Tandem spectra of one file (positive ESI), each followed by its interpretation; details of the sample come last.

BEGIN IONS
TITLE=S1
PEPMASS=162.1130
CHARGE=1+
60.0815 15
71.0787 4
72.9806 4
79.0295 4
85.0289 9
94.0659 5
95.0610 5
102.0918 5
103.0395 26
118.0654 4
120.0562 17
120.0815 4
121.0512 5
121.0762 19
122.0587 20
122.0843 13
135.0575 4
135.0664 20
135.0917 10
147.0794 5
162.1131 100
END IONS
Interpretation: Composition C7H16NO3+; not identified further. It comes off at 724 s.

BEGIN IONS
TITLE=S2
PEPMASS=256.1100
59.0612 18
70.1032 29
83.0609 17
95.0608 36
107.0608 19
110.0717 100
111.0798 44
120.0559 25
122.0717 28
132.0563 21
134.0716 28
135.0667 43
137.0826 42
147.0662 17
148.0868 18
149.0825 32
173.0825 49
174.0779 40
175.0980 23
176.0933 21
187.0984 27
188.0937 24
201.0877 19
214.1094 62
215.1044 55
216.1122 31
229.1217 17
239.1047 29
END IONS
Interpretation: Likely magnesium adduct ion: MgC18H16+. Confidence 0.51. It comes off at 723 s.

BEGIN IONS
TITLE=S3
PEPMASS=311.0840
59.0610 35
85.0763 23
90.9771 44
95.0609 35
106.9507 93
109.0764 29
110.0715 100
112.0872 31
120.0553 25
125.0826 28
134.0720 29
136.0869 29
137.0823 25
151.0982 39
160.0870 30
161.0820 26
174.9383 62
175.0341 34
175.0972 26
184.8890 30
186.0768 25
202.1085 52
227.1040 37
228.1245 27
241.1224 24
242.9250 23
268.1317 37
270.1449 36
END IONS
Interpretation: Fragments with one fitting formula: 109.0764 C6H9N2+, 95.0609 C5H7N2+, 85.0763 C4H9N2+, 59.0610 C2H7N2+. It comes off at 724 s.

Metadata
Source given for the study: chemicals
Instrument: Q Exactive Plus
Study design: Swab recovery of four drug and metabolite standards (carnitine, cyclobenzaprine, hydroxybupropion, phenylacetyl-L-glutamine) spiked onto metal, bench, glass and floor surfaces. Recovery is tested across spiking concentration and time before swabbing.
This injection: material: phenylacetyl L-glutamine; time: 45 min; setting: Bench surface; dose: 0.1 uM
Project: Swabbing Project Massive Documents data
Repository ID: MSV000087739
